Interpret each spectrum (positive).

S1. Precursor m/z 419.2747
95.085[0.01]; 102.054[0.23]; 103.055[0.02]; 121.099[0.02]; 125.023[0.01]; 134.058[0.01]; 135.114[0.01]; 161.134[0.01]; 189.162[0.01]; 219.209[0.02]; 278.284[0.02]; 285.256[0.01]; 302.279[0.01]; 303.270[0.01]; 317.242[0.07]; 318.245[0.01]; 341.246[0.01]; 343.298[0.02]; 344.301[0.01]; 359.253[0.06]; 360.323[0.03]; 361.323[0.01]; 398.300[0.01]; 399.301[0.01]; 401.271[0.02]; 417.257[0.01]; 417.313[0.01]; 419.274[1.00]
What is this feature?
Precursor loses C2H4O2 to 359.253. Low-mass fragments fit 125.023 C6H5O3+, 102.054 C4H8NO2+, 95.085 C7H11+. Ranked ion formulas (unconfirmed): C20H39N2O7+ (score 0.11, explains 58%). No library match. Eluted at 9.5 min.

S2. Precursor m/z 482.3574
104.107[1.00] = C5H14NO+; 105.112[0.06]; 123.119[0.06]; 124.999[0.25] = C2H6O4P+; 134.057[0.05]; 155.006[0.05]; 165.089[0.08] = C10H13O2+; 166.060[0.18]; 178.103[0.05]; 184.072[0.97] = C5H15NO4P+; 188.100[0.05]; 189.128[0.10]; 196.056[0.06]; 205.120[0.06] = C13H17O2+; 211.137[0.05]; 231.132[0.05]; 340.290[0.06]; 387.131[0.07]; 435.211[0.05]; 447.294[0.10]; 450.335[0.05] = C23H49NO5P+; 461.292[0.05]; 462.321[0.05]; 464.347[0.06] = C24H51NO5P+; 466.325[0.06] = C23H49NO6P+; 468.340[0.05] = C23H51NO6P+; 480.313[0.05]; 482.358[0.63] = C24H53NO6P+ precursor
Annotation?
Probably LPC O-16:0, C24H52NO6P, as [M+H]+. Eluted at 9.3 min.

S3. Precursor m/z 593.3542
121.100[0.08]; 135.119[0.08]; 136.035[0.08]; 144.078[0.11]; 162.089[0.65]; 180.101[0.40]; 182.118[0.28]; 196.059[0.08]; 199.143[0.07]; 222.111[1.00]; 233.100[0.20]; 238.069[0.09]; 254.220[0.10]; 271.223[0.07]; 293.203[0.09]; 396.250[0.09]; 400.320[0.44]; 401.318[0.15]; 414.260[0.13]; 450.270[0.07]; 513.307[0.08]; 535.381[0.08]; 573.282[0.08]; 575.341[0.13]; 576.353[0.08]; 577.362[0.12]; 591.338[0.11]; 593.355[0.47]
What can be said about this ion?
Precursor loses H2O to 575.341. Ranked ion formulas (unconfirmed): C33H50N2NaO6+ (score 0.13, explains 93%). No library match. Eluted at 9.4 min.

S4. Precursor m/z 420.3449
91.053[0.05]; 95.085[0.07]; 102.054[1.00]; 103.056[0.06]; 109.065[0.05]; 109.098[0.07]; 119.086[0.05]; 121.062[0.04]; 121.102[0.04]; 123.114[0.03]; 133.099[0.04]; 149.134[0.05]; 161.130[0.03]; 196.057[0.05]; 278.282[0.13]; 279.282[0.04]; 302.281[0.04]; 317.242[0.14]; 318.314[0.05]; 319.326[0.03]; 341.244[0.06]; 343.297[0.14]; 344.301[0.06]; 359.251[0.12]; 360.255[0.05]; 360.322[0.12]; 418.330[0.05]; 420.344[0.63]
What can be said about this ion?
Precursor loses C2H4O2 to 360.322. Ranked ion formulas (unconfirmed): C26H46NO3+ (score 0.68, explains 57%). Top candidate: [M+H]+ of C26H45NO3. Assuming C26H46NO3+: assigned ions: 360.322 C24H42NO+, 343.297 C24H39O+, 318.314 C22H40N+, 278.282 C19H36N+, 119.086 C9H11+, 109.065 C7H9O+, 102.054 C4H8NO2+, 95.085 C7H11+, 91.053 C7H7+. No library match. Eluted at 9.4 min.

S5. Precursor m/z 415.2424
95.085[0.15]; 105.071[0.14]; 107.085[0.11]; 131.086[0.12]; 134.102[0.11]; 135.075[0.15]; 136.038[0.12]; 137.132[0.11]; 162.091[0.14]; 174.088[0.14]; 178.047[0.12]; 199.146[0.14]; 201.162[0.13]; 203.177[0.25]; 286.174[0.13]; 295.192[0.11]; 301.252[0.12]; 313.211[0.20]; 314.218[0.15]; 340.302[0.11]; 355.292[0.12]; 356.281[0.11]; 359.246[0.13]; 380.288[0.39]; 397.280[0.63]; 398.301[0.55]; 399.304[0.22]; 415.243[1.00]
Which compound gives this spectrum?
Low-mass fragments fit 137.132 C10H17+, 107.085 C8H11+, 95.085 C7H11+. No formula scored well. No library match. Eluted at 9.3 min.

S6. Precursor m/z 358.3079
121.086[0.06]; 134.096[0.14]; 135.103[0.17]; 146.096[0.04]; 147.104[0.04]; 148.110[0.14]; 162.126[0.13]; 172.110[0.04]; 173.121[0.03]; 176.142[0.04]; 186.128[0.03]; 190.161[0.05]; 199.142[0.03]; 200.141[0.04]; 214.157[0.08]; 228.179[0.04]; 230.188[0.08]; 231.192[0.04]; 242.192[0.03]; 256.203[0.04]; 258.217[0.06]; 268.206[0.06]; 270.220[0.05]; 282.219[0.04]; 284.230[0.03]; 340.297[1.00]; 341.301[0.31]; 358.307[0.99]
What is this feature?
Precursor loses H2O to 340.297. Low-mass fragments fit 134.096 C9H12N+. No formula scored well. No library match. Eluted at 9.3 min.

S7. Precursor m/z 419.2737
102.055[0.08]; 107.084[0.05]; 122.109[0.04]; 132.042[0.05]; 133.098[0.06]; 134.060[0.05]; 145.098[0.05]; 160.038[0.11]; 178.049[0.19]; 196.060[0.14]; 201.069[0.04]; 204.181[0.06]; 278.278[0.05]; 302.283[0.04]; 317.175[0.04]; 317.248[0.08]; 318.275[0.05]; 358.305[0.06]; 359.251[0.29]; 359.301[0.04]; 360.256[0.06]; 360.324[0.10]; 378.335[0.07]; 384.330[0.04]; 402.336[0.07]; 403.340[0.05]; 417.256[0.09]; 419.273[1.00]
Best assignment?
Precursor loses C2H4O2 to 359.251. Low-mass fragments fit 102.055 C4H8NO2+. No formula scored well. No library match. Eluted at 9.3 min.

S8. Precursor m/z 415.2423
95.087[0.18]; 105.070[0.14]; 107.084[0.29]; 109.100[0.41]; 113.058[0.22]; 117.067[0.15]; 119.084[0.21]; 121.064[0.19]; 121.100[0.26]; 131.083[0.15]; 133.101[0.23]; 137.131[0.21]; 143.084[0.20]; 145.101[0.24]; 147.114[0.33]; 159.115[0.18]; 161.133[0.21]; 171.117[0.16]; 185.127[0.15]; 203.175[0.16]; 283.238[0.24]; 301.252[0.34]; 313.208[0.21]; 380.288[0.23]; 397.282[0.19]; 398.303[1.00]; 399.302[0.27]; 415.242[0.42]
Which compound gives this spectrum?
Low-mass fragments fit 171.117 C13H15+, 161.133 C12H17+, 145.101 C11H13+, 137.131 C10H17+, 133.101 C10H13+, 121.100 C9H13+, 109.100 C8H13+, 105.070 C8H9+. No formula scored well. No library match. Eluted at 9.4 min.

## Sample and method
The study covers: Homo sapiens, Rattus norvegicus
MS platform: maXis
Preparation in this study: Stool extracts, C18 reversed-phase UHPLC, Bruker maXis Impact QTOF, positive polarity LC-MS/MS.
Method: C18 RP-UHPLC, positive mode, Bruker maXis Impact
Material: stool
Project: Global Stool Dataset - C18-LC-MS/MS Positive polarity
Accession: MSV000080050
